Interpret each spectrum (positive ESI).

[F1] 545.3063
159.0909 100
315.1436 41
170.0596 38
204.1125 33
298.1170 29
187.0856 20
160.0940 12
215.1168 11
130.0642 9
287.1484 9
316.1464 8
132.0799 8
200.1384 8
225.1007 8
Ion formula probably C27H41N6O6+. This scan alone may not settle the call. Confidence 0.73. Retention 3.7 min.
Annotated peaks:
m/z 130.0642 C9H8N+
m/z 132.0799 C9H10N+
m/z 159.0909 C10H11N2+
m/z 170.0596 C11H8NO+
m/z 187.0856 C9H9N5+•
m/z 204.1125 C11H14N3O+
m/z 215.1168 C11H13N5+•
m/z 287.1484 C14H23O6+
m/z 315.1436 C13H21N3O6+•
Ranked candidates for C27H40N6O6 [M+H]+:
CC(C)CC(NC(=O)C(NC(=O)C(CCC(N)=O)NC(=O)C(N)Cc1c[nH]c2ccccc12)C(C)C)C(=O)O (in silico) 0.08
CCC(C)C(NC(=O)C(NC(=O)C(CCC(N)=O)NC(=O)C(N)Cc1c[nH]c2ccccc12)C(C)C)C(=O)O (in silico) 0.04
other 0.88

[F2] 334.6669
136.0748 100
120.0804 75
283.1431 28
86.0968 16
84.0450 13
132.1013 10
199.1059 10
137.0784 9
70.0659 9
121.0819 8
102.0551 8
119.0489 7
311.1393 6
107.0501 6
Small ions: 120.0804 C8H10N+, 102.0551 C4H8NO2+, 86.0968 C5H12N+, 84.0450 C4H6NO+, 70.0659 C4H8N+. Retention 3.7 min.

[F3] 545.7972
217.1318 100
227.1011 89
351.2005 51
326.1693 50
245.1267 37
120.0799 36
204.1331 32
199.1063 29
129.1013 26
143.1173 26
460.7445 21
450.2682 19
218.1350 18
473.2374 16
No annotation. Retention 3.7 min.

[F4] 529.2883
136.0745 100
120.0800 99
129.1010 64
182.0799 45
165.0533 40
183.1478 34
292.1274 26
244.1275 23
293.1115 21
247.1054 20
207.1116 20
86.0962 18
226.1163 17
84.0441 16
Small ions: 120.0800 C8H10N+, 86.0962 C5H12N+, 84.0441 C4H6NO+. Retention 3.7 min.

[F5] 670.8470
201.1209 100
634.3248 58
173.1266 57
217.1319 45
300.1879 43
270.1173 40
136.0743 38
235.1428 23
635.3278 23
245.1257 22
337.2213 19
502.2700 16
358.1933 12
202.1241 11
No annotation. Retention 3.8 min.

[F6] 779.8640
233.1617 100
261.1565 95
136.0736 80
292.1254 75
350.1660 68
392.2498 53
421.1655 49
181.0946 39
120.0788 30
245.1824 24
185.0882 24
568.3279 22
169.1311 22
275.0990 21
Unassigned. Retention 3.8 min.

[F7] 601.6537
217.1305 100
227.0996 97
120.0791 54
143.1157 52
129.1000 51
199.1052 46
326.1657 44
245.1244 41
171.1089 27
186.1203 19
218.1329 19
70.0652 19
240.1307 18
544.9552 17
Small ions: 70.0652 C4H8N+. Retention 3.8 min.

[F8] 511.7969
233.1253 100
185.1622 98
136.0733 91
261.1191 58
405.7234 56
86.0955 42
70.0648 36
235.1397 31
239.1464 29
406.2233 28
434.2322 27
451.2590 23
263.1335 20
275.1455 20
Small ions: 70.0648 C4H8N+. Retention 3.8 min.

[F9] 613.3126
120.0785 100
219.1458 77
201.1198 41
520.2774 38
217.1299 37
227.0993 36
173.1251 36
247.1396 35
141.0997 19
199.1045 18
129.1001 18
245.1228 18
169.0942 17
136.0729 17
Unknown. Retention 3.8 min.

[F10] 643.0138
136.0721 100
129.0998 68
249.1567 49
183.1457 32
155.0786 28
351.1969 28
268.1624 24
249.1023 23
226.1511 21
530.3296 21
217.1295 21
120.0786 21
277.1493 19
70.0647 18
Small ions: 70.0647 C4H8N+. Retention 3.8 min.

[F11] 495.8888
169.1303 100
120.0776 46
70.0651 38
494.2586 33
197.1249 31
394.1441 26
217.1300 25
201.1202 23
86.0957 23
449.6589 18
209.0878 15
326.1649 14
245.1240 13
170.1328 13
Small ions: 86.0957 C5H12N+, 70.0651 C4H8N+. Retention 3.9 min.

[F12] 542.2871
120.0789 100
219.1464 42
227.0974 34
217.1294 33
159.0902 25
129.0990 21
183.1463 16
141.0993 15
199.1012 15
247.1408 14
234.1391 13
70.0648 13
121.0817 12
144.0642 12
Small ions: 70.0648 C4H8N+. Retention 3.9 min.

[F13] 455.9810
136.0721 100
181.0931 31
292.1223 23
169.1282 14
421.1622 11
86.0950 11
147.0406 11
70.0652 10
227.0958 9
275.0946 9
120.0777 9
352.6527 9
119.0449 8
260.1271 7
Small ions: 70.0652 C4H8N+. Retention 4.3 min.

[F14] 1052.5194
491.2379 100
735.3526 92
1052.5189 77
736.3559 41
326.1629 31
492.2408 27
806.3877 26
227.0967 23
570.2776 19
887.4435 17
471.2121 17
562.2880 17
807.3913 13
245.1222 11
Ion formula probably C52H87KNO14S2+. Another ion of the same compound would help confirm this. Confidence 0.74. Retention 4.4 min.
Annotated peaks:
m/z 227.0967 C11H17NO2S+•
m/z 326.1629 C13H28NO6S+
m/z 735.3526 C37H60KO10S+
m/z 887.4435 C43H76KO12S2+
m/z 1052.5189 C52H87KNO14S2+ (precursor)

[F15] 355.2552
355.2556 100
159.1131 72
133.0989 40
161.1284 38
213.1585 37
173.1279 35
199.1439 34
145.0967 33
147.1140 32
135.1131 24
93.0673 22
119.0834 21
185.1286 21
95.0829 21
Small ions: 159.1131 C7H15N2O2+, 145.0967 C6H13N2O2+, 135.1131 C5H15N2O2+. Retention 4.8 min.

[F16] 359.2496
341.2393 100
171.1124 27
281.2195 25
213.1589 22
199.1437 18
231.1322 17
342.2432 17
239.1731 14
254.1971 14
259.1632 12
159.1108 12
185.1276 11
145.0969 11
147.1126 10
Precursor loses H2O to 341.2393. Small ions: 147.1126 C6H15N2O2+, 145.0969 C6H13N2O2+. Retention 4.8 min.

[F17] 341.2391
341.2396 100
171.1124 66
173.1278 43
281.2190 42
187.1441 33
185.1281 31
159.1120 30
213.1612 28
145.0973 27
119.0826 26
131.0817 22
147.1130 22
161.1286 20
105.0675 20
Precursor loses C2H4O2 to 281.2190. Small ions: 161.1286 C7H17N2O2+, 147.1130 C6H15N2O2+, 131.0817 C5H11N2O2+. Retention 4.9 min.

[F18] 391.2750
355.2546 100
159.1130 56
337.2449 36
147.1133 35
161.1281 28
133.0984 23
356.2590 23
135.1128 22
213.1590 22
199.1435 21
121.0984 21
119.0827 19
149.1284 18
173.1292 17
Precursor loses 2 H2O to 355.2546. Small ions: 159.1130 C7H15N2O2+, 149.1284 C6H17N2O2+, 135.1128 C5H15N2O2+. Retention 4.9 min.

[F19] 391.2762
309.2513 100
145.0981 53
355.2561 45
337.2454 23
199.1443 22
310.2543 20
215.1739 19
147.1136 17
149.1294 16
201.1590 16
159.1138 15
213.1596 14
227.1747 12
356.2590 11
Precursor loses 2 H2O to 355.2561, 3 H2O to 337.2454. Retention 5.7 min.

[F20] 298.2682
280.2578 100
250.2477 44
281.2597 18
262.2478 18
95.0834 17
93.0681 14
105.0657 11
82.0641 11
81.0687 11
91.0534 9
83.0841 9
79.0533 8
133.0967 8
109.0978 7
Precursor loses H2O to 280.2578, 2 H2O to 262.2478. Retention 5.9 min.

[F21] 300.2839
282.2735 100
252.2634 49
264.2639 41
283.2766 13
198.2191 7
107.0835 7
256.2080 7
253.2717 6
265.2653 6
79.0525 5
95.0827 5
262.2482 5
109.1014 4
Precursor loses H2O to 282.2735, 2 H2O to 264.2639. Retention 6.2 min.

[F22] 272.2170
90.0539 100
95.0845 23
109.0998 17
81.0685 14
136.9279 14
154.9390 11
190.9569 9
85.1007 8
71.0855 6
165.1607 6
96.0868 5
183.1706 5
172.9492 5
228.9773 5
Small ions: 85.1007 C6H13+, 71.0855 C5H11+. Retention 6.4 min.

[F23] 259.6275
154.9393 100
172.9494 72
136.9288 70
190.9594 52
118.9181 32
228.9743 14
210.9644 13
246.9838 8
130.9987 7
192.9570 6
Likely inorganic or metal-containing ion. Confidence 0.80. Retention 6.6 min.

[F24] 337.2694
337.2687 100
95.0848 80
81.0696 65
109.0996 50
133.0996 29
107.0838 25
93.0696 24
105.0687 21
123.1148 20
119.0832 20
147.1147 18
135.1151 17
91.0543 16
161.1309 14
Small ions: 93.0696 C7H9+, 91.0543 C7H7+, 81.0696 C6H9+. Retention 7.6 min.

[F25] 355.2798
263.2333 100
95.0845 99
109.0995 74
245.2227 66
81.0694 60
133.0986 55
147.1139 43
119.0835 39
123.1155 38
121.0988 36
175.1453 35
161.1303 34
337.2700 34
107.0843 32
Precursor loses H2O to 337.2700. Small ions: 81.0694 C6H9+. Retention 7.6 min.

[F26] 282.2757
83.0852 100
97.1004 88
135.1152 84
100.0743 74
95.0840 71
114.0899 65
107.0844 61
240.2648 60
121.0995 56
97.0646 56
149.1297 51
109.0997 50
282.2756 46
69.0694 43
Precursor loses C2H2O to 240.2648. Small ions: 69.0694 C5H9+. Retention 8.0 min.

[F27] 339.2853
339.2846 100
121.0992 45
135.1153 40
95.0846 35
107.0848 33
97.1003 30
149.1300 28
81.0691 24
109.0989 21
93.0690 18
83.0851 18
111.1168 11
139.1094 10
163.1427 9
Small ions: 111.1168 C8H15+, 107.0848 C8H11+, 83.0851 C6H11+. Retention 8.0 min.

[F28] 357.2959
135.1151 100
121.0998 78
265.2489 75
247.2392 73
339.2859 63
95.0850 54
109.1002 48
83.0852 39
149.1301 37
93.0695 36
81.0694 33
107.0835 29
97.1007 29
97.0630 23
Precursor loses H2O to 339.2859. Small ions: 97.1007 C7H13+, 95.0850 C7H11+, 93.0695 C7H9+, 83.0852 C6H11+, 81.0694 C6H9+. Retention 8.0 min.

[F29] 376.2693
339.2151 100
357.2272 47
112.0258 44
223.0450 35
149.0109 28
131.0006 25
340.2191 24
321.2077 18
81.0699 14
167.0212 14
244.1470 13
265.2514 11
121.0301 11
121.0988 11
Small ions: 81.0699 C6H9+. Retention 8.0 min.

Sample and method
Sample origin: Mus musculus
Mass spectrometer: impact
Run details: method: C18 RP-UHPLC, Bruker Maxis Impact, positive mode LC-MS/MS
